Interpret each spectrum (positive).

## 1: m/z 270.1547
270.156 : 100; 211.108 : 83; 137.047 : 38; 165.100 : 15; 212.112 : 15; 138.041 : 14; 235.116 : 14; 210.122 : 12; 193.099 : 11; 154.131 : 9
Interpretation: Tentative composition C11H20N5O3+. This scan alone may not settle the call. Elutes at 41 s.
Annotated peaks: 137.047 C7H7NO2+• | 165.100 C7H11N5+• | 211.108 C10H15N2O3+ (CH5N3 lost) | 270.156 C11H20N5O3+ precursor

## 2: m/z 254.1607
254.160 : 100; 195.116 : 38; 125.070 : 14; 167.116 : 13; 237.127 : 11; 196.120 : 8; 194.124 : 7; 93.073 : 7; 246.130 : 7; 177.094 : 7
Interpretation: Ion formula C11H20N5O2+; adduct and structure open. This scan alone may not settle the call. Elutes at 55 s.

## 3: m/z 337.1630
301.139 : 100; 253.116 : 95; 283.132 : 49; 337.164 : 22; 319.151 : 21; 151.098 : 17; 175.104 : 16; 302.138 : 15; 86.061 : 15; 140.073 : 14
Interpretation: Tentative composition C18H25O6+. This spectrum alone may not be enough to confirm it. Elutes at 41 s.

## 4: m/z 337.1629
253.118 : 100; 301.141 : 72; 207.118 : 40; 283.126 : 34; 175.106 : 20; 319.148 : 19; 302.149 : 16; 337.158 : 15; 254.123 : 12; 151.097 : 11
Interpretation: Precursor loses 2 H2O to 301.141. Low-mass fragments fit 151.097 C7H11N4+. No formula scored well. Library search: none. Elutes at 48 s.

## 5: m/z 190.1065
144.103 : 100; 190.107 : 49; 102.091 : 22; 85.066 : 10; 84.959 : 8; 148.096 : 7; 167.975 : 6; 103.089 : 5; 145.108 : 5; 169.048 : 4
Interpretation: Ion formula C8H16NO4+; adduct and structure open. This scan alone may not settle the call. Elutes at 61 s.
Annotated peaks: 102.091 C5H12NO+ (C3H4O3 lost) | 144.103 C7H14NO2+ (CH2O2 lost) | 148.096 C6H14NO3+ (C2H2O lost) | 190.107 C8H16NO4+ precursor

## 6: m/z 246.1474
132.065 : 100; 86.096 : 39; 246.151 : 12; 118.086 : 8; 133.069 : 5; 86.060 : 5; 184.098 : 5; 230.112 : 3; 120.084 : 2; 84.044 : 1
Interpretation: Low-mass fragments fit 118.086 C5H12NO2+, 86.096 C5H12N+. No formula scored well. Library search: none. Elutes at 73 s.

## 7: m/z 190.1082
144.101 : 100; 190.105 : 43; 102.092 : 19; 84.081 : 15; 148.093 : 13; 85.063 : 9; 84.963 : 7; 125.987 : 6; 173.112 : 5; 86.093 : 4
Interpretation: Tentative composition C8H16NO4+. This scan alone may not settle the call. Elutes at 67 s.
Annotated peaks: 84.081 C5H10N+ (C3H6O4 lost) | 144.101 C7H14NO2+ (CH2O2 lost) | 190.105 C8H16NO4+ precursor

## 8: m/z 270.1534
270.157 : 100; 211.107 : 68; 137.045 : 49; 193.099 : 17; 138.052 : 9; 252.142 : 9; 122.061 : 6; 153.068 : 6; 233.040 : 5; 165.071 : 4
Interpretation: Precursor loses H2O to 252.142. No formula scored well. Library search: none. Elutes at 46 s.

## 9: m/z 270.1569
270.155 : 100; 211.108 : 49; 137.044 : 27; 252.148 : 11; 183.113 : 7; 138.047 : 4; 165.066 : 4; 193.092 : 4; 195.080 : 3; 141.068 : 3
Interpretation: Ion C11H20N5O3+, likely [M+H]+ of C11H19N5O3; structure open. This scan alone may not settle the call. Elutes at 43 s.
Annotated peaks: 165.066 C8H9N2O2+ (C3H11N3O lost) | 183.113 C9H15N2O2+ (C2H5N3O lost) | 211.108 C10H15N2O3+ (CH5N3 lost) | 270.155 C11H20N5O3+ precursor
Candidates for C11H19N5O3 [M+H]+, with the chance of each: N=C(N)NCCCC1NC(=O)C2CC(O)CN2C1=O (in silico) (0.12) | not listed (0.88)

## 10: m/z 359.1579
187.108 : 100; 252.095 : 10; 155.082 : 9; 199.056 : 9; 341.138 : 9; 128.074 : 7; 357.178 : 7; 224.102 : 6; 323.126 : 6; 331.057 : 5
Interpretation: Tentative composition C19H23N2O5+. This scan alone may not settle the call. Elutes at 49 s.
Annotated peaks: 155.082 C7H11N2O2+ | 187.108 C8H15N2O3+ (C11H8O2 lost)

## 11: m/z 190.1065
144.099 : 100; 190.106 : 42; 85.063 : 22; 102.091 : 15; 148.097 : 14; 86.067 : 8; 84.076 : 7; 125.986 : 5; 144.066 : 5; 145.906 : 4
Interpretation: Tentative composition C8H16NO4+. This scan alone may not settle the call. Elutes at 68 s.

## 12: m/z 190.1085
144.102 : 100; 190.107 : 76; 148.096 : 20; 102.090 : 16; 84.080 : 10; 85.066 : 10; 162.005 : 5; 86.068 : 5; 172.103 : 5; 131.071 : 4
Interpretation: Precursor loses CH2O2 to 144.102. Low-mass fragments fit 148.096 C6H14NO3+, 144.102 C7H14NO2+, 84.080 C5H10N+. No formula scored well. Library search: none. Elutes at 75 s.

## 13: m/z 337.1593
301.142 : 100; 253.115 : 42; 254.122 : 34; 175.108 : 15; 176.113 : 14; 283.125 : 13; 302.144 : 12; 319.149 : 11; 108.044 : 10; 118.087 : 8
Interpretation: Tentative composition C13H25N2O8+. This scan alone may not settle the call. Elutes at 47 s.
Annotated peaks: 108.044 C6H6NO+ | 175.108 C7H15N2O3+ (C6H10O5 lost) | 254.122 C9H20NO7+ (C4H5NO lost) | 319.149 C13H23N2O7+ (H2O lost)
Candidates for C13H24N2O8 [M+H]+, with the chance of each: N(alpha)-formyl-N(epsilon)-fructosyllysine, O=CNC(CCCCNCC(=O)C(O)C(O)C(O)CO)C(=O)O (0.13) | not listed (0.87)

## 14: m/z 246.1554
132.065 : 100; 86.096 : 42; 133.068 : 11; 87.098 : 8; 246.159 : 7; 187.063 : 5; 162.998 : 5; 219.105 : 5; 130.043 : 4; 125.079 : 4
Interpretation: Low-mass fragments fit 86.096 C5H12N+. No formula scored well. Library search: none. Elutes at 54 s.

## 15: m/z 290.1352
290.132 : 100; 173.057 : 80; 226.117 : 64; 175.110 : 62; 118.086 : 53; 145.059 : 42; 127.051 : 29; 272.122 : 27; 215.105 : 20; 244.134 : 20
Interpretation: Low-mass fragments fit 118.086 C5H12NO2+. No formula scored well. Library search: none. Elutes at 47 s.

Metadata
Organism: Homo sapiens
Instrument: maXis
Study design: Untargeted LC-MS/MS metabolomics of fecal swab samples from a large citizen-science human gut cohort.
Material: feces
Clinical group: unhealthy (not otherwise specified)
Extract: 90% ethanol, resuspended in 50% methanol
Title: AmericanGut3K dataset
